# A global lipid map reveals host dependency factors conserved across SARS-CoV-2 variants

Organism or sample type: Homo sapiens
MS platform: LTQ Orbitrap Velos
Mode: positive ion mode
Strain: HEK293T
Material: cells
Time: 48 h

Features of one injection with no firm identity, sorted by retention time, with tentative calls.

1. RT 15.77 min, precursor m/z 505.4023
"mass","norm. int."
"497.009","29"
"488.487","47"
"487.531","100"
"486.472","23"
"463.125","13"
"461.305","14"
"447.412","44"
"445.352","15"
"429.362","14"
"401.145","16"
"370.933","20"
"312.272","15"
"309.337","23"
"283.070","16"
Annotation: Best ion formula, uncertain: C30H53N2O4+. This scan alone may not settle the call. Much of the strong signal is not assigned to this ion.

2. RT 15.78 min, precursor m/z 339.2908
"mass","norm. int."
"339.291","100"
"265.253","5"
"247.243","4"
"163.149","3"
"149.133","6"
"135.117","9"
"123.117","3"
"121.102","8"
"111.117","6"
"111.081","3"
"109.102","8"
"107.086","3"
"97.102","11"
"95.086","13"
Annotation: C21H39O3+; most likely C21H40O4 as [M+H-H2O]+. No structure assigned. Confidence 0.84.

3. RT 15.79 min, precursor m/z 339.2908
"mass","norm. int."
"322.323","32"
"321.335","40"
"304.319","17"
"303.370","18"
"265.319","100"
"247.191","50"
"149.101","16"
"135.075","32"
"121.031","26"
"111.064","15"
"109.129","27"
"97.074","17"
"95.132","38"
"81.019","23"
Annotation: Composition C21H39O3+; not identified further. This scan alone may not settle the call. Much of the strong signal is not assigned to this ion.

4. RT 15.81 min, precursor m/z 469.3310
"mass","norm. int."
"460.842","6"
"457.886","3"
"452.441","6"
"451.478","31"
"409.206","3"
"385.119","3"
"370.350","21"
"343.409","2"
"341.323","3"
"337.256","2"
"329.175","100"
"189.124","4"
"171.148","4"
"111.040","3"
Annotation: Best ion formula, uncertain: C28H46NaO4+. Class: Benzene and substituted derivatives. Confidence 0.68.

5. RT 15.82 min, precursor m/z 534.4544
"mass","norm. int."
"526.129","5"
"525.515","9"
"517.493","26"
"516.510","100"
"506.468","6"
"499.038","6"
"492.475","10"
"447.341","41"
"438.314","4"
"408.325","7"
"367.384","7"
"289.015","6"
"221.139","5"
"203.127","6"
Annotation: Best ion formula, uncertain: C33H60NO4+. This scan alone may not settle the call. Much of the strong signal is not assigned to this ion.

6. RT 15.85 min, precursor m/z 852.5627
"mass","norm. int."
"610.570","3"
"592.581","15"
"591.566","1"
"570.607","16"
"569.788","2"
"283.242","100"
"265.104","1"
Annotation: Best ion formula, uncertain: C43H83NO13P+. This scan alone may not settle the call.

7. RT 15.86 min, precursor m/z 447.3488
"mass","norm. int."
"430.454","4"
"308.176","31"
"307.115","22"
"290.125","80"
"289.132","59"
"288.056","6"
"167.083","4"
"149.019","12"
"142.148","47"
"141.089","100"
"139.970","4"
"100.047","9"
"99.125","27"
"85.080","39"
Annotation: Best ion formula, uncertain: C28H47O4+. Much of the strong signal is not assigned to this ion.

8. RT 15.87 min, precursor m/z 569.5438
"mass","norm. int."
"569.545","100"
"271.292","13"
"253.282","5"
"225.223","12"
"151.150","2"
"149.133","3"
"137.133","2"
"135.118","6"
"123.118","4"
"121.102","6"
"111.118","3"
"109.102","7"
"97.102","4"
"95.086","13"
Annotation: Small ions: 135.118 C10H15+, 123.118 C9H15+, 121.102 C9H13+, 109.102 C8H13+, 95.086 C7H11+.

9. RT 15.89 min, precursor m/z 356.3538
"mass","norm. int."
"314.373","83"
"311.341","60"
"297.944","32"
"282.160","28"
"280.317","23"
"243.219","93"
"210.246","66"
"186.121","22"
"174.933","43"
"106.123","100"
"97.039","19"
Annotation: Composition C22H46NO2+; not identified further. Much of the strong signal is not assigned to this ion.

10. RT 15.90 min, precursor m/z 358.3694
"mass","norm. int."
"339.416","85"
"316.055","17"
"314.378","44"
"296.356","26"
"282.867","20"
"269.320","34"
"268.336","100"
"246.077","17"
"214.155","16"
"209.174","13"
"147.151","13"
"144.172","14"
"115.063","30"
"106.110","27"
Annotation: Best ion formula, uncertain: C22H48NO2+.

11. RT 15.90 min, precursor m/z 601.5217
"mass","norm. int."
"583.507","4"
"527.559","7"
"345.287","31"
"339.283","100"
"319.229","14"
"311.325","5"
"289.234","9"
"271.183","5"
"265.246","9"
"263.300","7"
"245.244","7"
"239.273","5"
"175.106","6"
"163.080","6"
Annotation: Composition C39H69O4+; not identified further. This scan alone may not settle the call. Much of the strong signal is not assigned to this ion.

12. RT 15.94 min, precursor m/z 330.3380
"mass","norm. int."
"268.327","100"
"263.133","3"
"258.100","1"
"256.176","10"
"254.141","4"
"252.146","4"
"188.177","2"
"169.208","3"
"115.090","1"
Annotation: Best ion formula, uncertain: C20H44NO2+. Much of the strong signal is not assigned to this ion.

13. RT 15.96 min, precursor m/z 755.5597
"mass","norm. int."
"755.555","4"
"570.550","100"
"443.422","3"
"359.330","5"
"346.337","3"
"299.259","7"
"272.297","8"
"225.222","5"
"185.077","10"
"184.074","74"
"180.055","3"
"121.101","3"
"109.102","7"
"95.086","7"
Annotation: Small ions: 109.102 C8H13+, 95.086 C7H11+.

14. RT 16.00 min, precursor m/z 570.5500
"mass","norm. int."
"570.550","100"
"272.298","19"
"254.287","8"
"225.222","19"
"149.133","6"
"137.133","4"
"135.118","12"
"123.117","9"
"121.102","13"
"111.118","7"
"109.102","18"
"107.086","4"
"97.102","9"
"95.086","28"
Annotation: Small ions: 135.118 C10H15+, 123.117 C9H15+, 121.102 C9H13+, 109.102 C8H13+, 95.086 C7H11+.

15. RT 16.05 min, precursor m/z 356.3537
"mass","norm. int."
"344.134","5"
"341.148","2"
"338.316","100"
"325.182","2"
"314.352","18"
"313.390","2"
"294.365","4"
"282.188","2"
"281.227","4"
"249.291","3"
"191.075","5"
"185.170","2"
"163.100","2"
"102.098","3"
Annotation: Composition C22H46NO2+; not identified further.

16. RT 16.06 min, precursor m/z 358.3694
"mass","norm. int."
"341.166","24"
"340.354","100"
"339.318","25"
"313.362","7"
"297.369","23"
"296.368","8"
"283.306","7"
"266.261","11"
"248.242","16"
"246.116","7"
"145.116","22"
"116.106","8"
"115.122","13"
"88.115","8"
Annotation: Best ion formula, uncertain: C22H48NO2+.

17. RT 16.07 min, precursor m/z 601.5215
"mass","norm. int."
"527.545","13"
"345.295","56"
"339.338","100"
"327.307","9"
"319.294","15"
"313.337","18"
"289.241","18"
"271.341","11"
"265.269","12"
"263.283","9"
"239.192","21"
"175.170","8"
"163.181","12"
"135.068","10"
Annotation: Composition C39H69O4+; not identified further. This scan alone may not settle the call. Much of the strong signal is not assigned to this ion.

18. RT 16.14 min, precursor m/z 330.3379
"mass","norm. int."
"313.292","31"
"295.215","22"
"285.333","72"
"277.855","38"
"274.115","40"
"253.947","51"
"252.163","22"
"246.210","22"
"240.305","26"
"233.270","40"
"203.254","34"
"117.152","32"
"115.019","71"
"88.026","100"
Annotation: Best ion formula, uncertain: C20H44NO2+. Much of the strong signal is not assigned to this ion.

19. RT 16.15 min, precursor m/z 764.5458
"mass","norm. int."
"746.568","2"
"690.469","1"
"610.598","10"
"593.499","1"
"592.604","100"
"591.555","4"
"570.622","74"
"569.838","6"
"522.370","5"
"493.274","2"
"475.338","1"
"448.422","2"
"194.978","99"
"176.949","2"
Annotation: Best ion formula, uncertain: C40H79NO10P+. This scan alone may not settle the call.

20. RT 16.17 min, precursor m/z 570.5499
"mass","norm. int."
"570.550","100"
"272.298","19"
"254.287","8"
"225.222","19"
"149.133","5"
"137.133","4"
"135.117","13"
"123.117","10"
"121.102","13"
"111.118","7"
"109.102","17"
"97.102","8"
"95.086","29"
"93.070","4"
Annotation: Small ions: 135.117 C10H15+, 123.117 C9H15+, 121.102 C9H13+, 109.102 C8H13+, 95.086 C7H11+.

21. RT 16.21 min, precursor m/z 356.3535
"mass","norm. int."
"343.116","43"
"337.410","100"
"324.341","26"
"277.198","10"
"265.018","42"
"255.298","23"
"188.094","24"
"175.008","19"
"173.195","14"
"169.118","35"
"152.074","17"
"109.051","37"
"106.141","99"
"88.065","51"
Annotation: Best ion formula, uncertain: C22H46NO2+. Much of the strong signal is not assigned to this ion.

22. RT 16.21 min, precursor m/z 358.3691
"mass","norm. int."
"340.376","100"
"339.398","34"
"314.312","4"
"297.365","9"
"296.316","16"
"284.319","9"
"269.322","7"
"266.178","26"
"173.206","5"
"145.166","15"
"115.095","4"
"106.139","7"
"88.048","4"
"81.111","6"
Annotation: Best ion formula, uncertain: C22H48NO2+.

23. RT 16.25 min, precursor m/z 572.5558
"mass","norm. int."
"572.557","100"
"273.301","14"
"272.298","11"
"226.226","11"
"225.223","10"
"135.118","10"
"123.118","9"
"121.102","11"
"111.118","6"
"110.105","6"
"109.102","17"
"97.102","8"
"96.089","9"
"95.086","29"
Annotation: Small ions: 135.118 C10H15+, 123.118 C9H15+, 121.102 C9H13+, 109.102 C8H13+, 95.086 C7H11+.

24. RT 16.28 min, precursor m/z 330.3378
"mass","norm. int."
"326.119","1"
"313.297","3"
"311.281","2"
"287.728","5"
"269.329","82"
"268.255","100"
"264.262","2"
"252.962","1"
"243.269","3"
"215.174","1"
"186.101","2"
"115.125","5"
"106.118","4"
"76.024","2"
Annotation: Composition C20H44NO2+; not identified further. This scan alone may not settle the call. Much of the strong signal is not assigned to this ion.

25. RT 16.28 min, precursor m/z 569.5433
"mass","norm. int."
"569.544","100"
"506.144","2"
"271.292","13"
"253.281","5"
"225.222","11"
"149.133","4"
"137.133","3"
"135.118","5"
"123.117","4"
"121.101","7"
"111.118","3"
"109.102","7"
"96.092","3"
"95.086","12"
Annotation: Small ions: 135.118 C10H15+, 123.117 C9H15+, 121.101 C9H13+, 109.102 C8H13+, 95.086 C7H11+.

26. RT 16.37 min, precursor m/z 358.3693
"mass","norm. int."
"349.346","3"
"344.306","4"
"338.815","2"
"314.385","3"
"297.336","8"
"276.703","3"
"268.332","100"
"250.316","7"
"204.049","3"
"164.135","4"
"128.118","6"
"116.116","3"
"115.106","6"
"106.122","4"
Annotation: Best ion formula, uncertain: C22H48NO2+.

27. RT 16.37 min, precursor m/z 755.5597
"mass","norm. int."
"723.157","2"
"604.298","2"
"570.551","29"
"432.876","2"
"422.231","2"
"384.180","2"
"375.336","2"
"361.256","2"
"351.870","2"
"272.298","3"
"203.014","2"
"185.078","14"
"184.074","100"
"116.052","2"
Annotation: Tentative formulas, best first: C45H75N2O7+ 0.08.

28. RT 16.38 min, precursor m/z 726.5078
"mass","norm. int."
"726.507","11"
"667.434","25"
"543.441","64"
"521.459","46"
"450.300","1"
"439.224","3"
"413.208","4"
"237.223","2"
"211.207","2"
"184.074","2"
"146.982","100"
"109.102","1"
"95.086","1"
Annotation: Neutral losses: C3H9N to 667.434. C38H74NNaO8P+; most likely C38H74NO8P as [M+Na]+. No structure assigned. Class: Glycerophospholipids. Confidence 0.87.

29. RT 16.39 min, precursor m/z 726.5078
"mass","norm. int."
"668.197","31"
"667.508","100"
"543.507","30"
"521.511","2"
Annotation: C38H74NNaO8P+; most likely C38H74NO8P as [M+Na]+. No structure assigned. Class: Glycerophospholipids. This scan alone may not settle the call. Confidence 0.81.
